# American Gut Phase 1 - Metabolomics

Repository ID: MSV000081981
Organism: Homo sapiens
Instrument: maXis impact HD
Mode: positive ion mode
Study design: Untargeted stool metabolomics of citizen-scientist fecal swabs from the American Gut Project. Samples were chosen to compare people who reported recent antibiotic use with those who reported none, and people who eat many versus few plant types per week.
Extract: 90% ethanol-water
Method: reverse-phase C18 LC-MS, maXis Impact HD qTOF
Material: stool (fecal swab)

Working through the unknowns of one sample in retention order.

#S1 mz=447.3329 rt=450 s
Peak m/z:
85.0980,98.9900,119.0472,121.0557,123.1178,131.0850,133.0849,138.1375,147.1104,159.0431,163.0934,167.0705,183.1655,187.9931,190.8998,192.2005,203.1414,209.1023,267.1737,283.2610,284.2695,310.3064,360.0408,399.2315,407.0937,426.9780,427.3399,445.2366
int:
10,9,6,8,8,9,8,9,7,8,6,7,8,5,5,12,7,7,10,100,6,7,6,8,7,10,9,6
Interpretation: Tentative composition C24H47O7+. This scan alone may not settle the call.
Assigned peaks: 131.0850 = C10H11+ | 159.0431 = C10H7O2+ | 167.0705 = C9H11O3+ | 203.1414 = C14H19O+ | 209.1023 = C8H17O6+ | 283.2610 = C18H35O2+
Chance of each structure for C24H46O7 [M+H]+: CCCCCCCCCCCCCCCC(=O)OCCOCC(O)C1OCC(O)C1O 11% | 2-[2-[2-(2-hexadecanoyloxyethoxy)ethoxy]ethoxy]acetic acid, CCCCCCCCCCCCCCCC(=O)OCCOCCOCCOCC(=O)O 5% | CCCCCCC(O)CCCCCCCCCCC(=O)OC(CO)C1OCC(O)C1O 3% | not listed 81%

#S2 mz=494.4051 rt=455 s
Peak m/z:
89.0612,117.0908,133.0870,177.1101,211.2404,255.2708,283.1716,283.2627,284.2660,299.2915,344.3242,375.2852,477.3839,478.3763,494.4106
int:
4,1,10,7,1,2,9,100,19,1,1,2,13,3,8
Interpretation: Tentative composition C26H56NO7+. This spectrum alone may not be enough to confirm it. Some main peaks are unassigned, so the spectrum may be mixed.

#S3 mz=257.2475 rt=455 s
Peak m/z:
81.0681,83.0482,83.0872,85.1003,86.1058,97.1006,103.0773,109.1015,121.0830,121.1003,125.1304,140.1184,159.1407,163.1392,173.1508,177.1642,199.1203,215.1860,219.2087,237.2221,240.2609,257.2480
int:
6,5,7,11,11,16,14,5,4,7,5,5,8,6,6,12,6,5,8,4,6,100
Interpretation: C16H33O2+; most likely C16H32O2 as [M+H]+. No structure assigned.

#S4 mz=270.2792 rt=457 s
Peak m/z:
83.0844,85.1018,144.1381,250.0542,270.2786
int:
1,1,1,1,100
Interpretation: C17H36NO+; most likely C17H35NO as [M+H]+. No structure assigned.
Assigned peaks: 83.0844 = C6H11+ | 85.1018 = C6H13+ | 144.1381 = C8H18NO+ | 270.2786 = C17H36NO+ (precursor)
Chance of each structure for C17H35NO [M+H]+: Capsi-amide, CC(=O)NCCCCCCCCCCCCC(C)C 25% | 2-propyl-N-(3-propylhexan-2-yl)pentanamide, CCCC(CCC)C(=O)NC(C)C(CCC)CCC 5% | N-(2-methyltetradecan-3-yl)acetamide, CCCCCCCCCCCC(NC(C)=O)C(C)C 3% | not listed 67%

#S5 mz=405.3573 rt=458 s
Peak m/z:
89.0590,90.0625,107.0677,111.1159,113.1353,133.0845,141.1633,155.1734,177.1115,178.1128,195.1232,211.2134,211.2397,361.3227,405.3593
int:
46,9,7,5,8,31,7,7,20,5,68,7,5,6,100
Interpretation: C23H49O5+; most likely C23H48O5 as [M+H]+. No structure assigned. This scan alone may not settle the call.
Assigned peaks: 111.1159 = C8H15+ | 141.1633 = C10H21+ | 195.1232 = C8H19O5+ | 405.3593 = C23H49O5+ (precursor)
Chance of each structure for C23H48O5 [M+H]+: CCCCCCCCCCCCOCCOCC(C)OCC(C)OCC(C)O (in silico) 15% | not listed 85%

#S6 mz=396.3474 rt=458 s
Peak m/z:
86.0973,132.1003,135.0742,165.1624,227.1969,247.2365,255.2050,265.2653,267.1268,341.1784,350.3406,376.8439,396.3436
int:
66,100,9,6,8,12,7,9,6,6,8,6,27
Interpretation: Ion formula C24H46NO3+; adduct and structure open. This scan alone may not settle the call. Some main peaks are unassigned, so the spectrum may be mixed.

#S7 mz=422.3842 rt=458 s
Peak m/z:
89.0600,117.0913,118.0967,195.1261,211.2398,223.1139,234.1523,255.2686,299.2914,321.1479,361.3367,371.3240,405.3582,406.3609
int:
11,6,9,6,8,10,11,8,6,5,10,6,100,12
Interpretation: Tentative composition C23H52NO5+. This scan alone may not settle the call.
Assigned peaks: 117.0913 = C6H13O2+ | 405.3582 = C23H49O5+ (NH3 lost)
Chance of each structure for C23H48O5 [M+NH4]+: 2-[2-[2-(2-pentadecoxyethoxy)ethoxy]ethoxy]ethanol, CCCCCCCCCCCCCCCOCCOCCOCCOCCO 24% | not listed 76%

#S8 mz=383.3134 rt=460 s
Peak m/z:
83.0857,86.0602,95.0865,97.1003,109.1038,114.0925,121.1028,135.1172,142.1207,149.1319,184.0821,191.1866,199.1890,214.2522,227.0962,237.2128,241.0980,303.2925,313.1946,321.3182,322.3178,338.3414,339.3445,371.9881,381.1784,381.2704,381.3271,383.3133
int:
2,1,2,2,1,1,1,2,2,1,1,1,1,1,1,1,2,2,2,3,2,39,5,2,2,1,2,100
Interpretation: Tentative composition C21H44NaO4+. This ion alone may not settle the call.

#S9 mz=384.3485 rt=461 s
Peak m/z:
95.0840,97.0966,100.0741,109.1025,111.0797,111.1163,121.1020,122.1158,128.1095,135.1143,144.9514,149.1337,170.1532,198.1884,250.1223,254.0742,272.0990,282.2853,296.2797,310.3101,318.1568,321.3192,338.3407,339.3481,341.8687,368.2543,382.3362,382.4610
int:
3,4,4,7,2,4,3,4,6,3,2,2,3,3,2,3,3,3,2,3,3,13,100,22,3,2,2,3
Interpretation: C23H46NO3+; most likely C23H45NO3 as [M+H]+. No structure assigned.
Assigned peaks: 338.3407 = C22H44NO+ (CH2O2 lost)

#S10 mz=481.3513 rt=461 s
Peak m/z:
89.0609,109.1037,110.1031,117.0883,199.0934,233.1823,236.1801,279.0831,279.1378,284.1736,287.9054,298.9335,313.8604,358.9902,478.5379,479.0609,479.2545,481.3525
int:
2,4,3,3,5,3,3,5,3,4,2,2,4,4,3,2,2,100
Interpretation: Ion formula C26H50NaO6+; adduct and structure open. This ion alone may not settle the call.

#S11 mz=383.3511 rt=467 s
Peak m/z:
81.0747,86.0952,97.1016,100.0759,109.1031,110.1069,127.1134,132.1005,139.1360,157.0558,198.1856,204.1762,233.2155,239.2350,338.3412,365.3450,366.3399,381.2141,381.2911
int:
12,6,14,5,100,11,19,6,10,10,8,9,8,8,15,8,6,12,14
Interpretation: Ion formula C24H47O3+; adduct and structure open. This scan alone may not settle the call. Some main peaks are unassigned, so the spectrum may be mixed.

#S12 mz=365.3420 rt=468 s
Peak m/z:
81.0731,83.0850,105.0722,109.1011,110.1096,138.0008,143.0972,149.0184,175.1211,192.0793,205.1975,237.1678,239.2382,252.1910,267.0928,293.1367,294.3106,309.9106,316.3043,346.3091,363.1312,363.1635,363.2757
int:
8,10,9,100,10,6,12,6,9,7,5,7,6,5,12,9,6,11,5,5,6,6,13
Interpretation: Tentative composition C24H45O2+.
Assigned peaks: 83.0850 = C6H11+ | 109.1011 = C8H13+

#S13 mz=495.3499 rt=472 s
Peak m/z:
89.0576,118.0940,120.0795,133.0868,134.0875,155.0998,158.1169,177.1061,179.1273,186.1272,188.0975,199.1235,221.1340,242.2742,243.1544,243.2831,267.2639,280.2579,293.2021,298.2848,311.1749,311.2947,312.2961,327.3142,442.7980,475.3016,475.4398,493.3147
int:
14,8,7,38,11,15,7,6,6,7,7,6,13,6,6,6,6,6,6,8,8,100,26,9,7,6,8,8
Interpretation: Tentative composition C32H47O4+. This scan alone may not settle the call.

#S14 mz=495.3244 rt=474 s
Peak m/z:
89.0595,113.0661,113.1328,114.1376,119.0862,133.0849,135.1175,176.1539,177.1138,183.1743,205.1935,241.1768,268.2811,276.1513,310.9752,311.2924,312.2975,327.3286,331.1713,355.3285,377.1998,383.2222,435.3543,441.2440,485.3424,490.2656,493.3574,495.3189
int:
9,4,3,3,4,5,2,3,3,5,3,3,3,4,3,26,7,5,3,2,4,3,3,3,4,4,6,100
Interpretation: Small ions: 135.1175 C10H15+, 119.0862 C9H11+, 113.1328 C8H17+, 89.0595 C4H9O2+. Commonly read as 89.0595 (polyethylene glycol unit), though other structures fit.

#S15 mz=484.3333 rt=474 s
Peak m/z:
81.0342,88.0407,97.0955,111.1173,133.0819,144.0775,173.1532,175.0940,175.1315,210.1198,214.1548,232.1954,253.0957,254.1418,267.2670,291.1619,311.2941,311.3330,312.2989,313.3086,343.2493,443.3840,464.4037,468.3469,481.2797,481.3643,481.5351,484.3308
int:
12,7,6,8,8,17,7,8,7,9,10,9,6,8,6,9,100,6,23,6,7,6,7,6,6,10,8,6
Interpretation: Small ions: 111.1173 C8H15+, 81.0342 C5H5O+.

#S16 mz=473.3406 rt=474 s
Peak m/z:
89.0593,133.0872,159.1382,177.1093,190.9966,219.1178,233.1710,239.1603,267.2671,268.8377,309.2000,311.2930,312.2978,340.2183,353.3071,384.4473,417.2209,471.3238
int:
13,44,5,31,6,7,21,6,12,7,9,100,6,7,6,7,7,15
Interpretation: Tentatively Phylloquinone, CC(=CCC1=C(C)C(=O)c2ccccc2C1=O)CCCC(C)CCCC(C)CCCC(C)C or a related isomer (C31H46O2, [M+Na]+). This scan alone may not settle the call.
Assigned peaks: 159.1382 = C9H19O2+ | 219.1178 = C17H15+ | 267.2671 = C18H35O+ | 311.2930 = C20H39O2+
Chance of each structure for C31H46O2 [M+Na]+: Phylloquinone, CC(=CCC1=C(C)C(=O)c2ccccc2C1=O)CCCC(C)CCCC(C)CCCC(C)C 52% | not listed 48%

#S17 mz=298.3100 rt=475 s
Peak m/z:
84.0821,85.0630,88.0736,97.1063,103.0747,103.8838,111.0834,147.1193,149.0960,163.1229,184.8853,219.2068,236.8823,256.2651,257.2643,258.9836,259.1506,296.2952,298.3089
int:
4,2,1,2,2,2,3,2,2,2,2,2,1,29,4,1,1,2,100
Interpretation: Ion formula C19H40NO+; adduct and structure open.

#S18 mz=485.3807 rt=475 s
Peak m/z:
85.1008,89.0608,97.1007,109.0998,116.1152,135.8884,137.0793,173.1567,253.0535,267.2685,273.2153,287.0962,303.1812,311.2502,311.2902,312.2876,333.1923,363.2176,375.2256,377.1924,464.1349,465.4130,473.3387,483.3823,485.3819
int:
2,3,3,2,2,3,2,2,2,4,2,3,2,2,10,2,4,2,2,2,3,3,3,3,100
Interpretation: Tentative composition C28H53O6+. This scan alone may not settle the call.

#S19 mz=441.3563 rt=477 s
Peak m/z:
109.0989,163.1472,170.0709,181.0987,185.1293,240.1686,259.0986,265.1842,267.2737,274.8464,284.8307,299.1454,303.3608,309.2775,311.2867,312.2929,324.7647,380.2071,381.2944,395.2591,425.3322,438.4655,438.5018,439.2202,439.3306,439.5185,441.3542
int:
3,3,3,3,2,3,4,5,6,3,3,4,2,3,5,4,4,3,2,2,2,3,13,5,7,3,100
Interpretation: Tentative composition C26H49O5+. This scan alone may not settle the call.
